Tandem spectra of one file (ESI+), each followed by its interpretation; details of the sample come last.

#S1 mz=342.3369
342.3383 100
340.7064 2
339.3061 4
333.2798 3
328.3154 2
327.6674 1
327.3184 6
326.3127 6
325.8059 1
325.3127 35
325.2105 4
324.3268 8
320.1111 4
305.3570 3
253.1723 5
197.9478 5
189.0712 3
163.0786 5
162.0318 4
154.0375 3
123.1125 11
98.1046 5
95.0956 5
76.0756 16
Best ion formula, uncertain: C21H44NO2+. Retention 7.2 min.

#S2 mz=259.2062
259.2082 11 C18H27O+ (precursor)
214.0085 3
191.1409 11
190.8579 5
190.1318 25
189.2109 3
189.1277 100 C13H17O+ (C5H10 lost)
184.0993 2
176.1198 4
175.1143 6
171.1178 7 C13H15+ (C5H12O lost)
162.1383 4
161.1550 3
161.1315 5 C12H17+ (C6H10O lost)
160.1247 8
159.1142 3
156.0924 3
148.1173 3
147.1171 9 C11H15+
146.1063 3
145.9165 4
144.0888 4
141.0280 5
135.1089 3
133.0991 3
119.8980 2
119.0856 4
88.9275 4
Ion C18H27O+, likely [M+H]+ of C18H26O; structure open. A better scan would help confirm this. Retention 7.3 min.
Ranked candidates for C18H26O [M+H]+: 0.16 Versalide, CCc1cc2c(cc1C(C)=O)C(C)(C)CCC2(C)C; 0.04 traseolide, CC(=O)c1cc2c(cc1C)C(C)(C)C(C)C2C(C)C; 0.04 Tonalide, CC(=O)c1cc2c(cc1C)C(C)(C)C(C)CC2(C)C; 0.03 CC(=O)c1cc2c(cc1C)C(C)(C)CC(C)C2(C)C; 0.73 not listed

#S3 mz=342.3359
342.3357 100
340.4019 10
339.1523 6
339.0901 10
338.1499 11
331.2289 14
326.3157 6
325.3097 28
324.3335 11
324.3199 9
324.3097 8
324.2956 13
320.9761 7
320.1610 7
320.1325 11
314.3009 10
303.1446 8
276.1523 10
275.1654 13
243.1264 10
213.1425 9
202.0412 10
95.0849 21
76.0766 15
Best ion formula, uncertain: C21H44NO2+. Retention 7.3 min.

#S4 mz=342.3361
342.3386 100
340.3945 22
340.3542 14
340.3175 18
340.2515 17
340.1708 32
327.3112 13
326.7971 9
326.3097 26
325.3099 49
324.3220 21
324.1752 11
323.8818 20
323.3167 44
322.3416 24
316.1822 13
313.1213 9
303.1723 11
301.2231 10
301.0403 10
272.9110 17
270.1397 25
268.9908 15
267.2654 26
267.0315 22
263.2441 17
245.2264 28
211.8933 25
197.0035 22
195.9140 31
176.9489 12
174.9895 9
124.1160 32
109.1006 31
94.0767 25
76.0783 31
Best ion formula, uncertain: C21H44NO2+. Much of the strong signal is not assigned to this ion. Retention 7.3 min.

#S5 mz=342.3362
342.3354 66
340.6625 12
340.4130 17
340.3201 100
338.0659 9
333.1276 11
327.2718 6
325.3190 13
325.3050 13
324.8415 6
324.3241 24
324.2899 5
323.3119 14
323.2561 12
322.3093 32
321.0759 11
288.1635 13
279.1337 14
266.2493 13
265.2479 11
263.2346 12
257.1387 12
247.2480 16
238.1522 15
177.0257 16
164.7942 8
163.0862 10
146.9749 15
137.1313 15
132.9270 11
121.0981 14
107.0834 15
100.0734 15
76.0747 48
The ion is C21H44NO2+. Retention 7.3 min.

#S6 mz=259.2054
259.2052 28 C18H27O+ (precursor)
257.1481 6
243.1078 5
241.1496 2
240.7916 3
219.1426 6
206.1337 10
204.1433 8
203.8509 5
203.1431 31 C14H19O+ (C4H8 lost)
191.1241 7
190.2073 3
190.1716 5
190.1317 12
189.1272 100 C13H17O+ (C5H10 lost)
185.1282 11
175.1131 10 C12H15O+ (C6H12 lost)
171.1242 11
170.1089 7
162.0924 8
161.1295 25
161.0949 15 C11H13O+ (C7H14 lost)
160.1192 2
156.0922 8
148.1146 11
143.0839 10
139.9838 8
125.1347 7
125.0346 8
83.0837 12
Ion C18H27O+, likely [M+H]+ of C18H26O; structure open. Retention 7.3 min.
Ranked candidates for C18H26O [M+H]+: 0.13 Versalide, CCc1cc2c(cc1C(C)=O)C(C)(C)CCC2(C)C; 0.06 traseolide, CC(=O)c1cc2c(cc1C)C(C)(C)C(C)C2C(C)C; 0.04 Tonalide, CC(=O)c1cc2c(cc1C)C(C)(C)C(C)CC2(C)C; 0.77 not listed

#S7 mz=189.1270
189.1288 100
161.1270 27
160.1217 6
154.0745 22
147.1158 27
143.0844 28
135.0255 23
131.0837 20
Best ion formula, uncertain: C13H17O+. Retention 7.4 min.

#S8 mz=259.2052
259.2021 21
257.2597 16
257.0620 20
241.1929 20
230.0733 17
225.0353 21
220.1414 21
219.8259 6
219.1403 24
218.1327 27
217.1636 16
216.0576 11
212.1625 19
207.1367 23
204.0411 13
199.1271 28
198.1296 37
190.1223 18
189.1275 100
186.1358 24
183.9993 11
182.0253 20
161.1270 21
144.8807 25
Best ion formula, uncertain: C18H27O+. Much of the strong signal is not assigned to this ion. Retention 7.4 min.

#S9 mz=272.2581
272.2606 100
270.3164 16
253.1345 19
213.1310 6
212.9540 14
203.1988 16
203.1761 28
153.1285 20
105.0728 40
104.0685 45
Best ion formula, uncertain: C16H34NO2+. Much of the strong signal is not assigned to this ion. Retention 7.5 min.

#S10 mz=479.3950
479.3952 100 C26H55O7+ (precursor)
435.3695 5 C24H51O6+ (C2H4O lost)
391.3421 5 C22H47O5+ (C4H8O2 lost)
330.3079 4
329.3054 12 C20H41O3+
285.2801 19 C18H37O2+
284.1780 14
283.1756 56 C12H27O7+
265.1606 3
241.2529 4 C16H33O+
239.1487 5 C10H23O6+
221.1383 13
198.2286 3
197.2249 9 C14H29+
195.1204 6
178.1159 2
177.1127 42
161.1163 3
141.1640 7 C10H21+
135.0982 3
134.0871 5
133.0857 84
127.1508 5
126.1331 3
125.1325 3
117.0890 3
113.1342 4
111.1159 4 C8H15+
99.1167 3
97.1005 5 C7H13+
91.0742 4 C4H11O2+
90.0615 3
89.0595 68
87.0432 3
85.1006 6 C6H13+
83.0862 3
Tentatively 3,6,9,12,15,18-Hexaoxadotriacontan-1-ol, CCCCCCCCCCCCCCOCCOCCOCCOCCOCCOCCO or a related isomer (C26H54O7, [M+H]+). Likely class: Organooxygen compounds. Retention 7.6 min.
Ranked candidates for C26H54O7 [M+H]+: 0.29 3,6,9,12,15,18-Hexaoxadotriacontan-1-ol, CCCCCCCCCCCCCCOCCOCCOCCOCCOCCOCCO; 0.71 not listed

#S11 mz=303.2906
303.2885 13 C18H39O3+ (precursor)
197.2265 3
113.1320 3
108.0736 6
107.0704 100 C4H11O3+
99.1161 3
90.0620 3
89.0596 35
85.1005 6 C6H13+
Tentatively 2-(2-tetradecoxyethoxy)ethanol, CCCCCCCCCCCCCCOCCOCCO or a related isomer (C18H38O3, [M+H]+). Retention 7.7 min.
Ranked candidates for C18H38O3 [M+H]+: 0.53 2-(2-tetradecoxyethoxy)ethanol, CCCCCCCCCCCCCCOCCOCCO; 0.47 not listed

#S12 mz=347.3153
337.3311 40
332.3328 43
331.3189 34
281.1330 28
278.1443 47
256.0841 35
153.1011 40
151.0973 85 C6H15O4+
133.0853 53
125.1323 39 C9H17+
107.0709 43 C4H11O3+
91.0261 10
89.0586 100
Ion C20H43O4+, likely [M+H]+ of C20H42O4; structure open. Retention 7.7 min.
Ranked candidates for C20H42O4 [M+H]+: 0.46 2-[2-(2-tetradecoxyethoxy)ethoxy]ethanol, CCCCCCCCCCCCCCOCCOCCOCCO; 0.03 1-[2-[2-(2-heptoxyethoxy)ethoxy]ethoxy]heptane, CCCCCCCOCCOCCOCCOCCCCCCC; 0.51 not listed

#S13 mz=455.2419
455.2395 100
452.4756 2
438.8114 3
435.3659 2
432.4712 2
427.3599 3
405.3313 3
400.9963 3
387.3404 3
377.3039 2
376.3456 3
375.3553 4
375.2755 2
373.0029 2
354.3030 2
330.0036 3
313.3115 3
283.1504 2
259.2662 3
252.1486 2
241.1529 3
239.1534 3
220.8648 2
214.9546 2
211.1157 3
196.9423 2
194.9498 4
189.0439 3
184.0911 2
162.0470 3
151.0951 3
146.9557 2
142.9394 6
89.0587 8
Neutral losses: HPO3 to 375.2755. Small ions: 89.0587 C4H9O2+. Commonly read as 89.0587 (polyethylene glycol unit), though other structures fit. Retention 7.7 min.

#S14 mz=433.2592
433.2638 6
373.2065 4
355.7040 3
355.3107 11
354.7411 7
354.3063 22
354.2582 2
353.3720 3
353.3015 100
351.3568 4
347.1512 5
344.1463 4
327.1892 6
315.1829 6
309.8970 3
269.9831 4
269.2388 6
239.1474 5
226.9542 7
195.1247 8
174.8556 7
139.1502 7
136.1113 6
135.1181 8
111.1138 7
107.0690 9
Neutral losses: SO3 to 353.3015. Small ions: 135.1181 C10H15+, 107.0690 C4H11O3+. Retention 7.8 min.

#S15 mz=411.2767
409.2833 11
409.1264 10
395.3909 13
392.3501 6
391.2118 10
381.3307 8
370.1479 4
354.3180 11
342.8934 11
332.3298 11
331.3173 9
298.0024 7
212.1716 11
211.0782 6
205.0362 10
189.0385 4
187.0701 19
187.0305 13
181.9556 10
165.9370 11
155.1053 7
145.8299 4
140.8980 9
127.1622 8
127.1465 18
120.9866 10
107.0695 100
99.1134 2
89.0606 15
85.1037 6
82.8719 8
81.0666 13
Small ions: 107.0695 C4H11O3+, 89.0606 C4H9O2+. Commonly read as 89.0606 (polyethylene glycol unit), though other structures fit. Retention 7.8 min.

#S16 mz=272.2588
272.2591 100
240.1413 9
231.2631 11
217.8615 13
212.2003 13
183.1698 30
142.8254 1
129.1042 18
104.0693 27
Best ion formula, uncertain: C16H34NO2+. Retention 7.8 min.

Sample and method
Species named by the depositors: Homo sapiens
Acquired on: maXis
Study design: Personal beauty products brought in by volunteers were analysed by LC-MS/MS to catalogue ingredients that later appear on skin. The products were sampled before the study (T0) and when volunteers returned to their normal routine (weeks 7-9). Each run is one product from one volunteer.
Method: UPLC-Q-TOF maXis positive mode
Material: personal beauty product
Data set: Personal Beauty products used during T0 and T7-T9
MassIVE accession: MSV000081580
